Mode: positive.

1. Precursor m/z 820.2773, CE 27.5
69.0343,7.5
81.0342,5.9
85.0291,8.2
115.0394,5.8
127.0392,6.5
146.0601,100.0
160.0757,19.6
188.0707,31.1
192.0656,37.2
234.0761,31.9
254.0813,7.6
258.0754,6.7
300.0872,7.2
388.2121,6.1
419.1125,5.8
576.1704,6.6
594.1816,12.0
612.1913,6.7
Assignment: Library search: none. Formula: undetermined. Low-mass fragments fit 127.0392 C6H7O3+, 115.0394 C5H7O3+.

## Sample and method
Organism listed for the study: Stemona japonica
Instrument: Q Exactive
Study: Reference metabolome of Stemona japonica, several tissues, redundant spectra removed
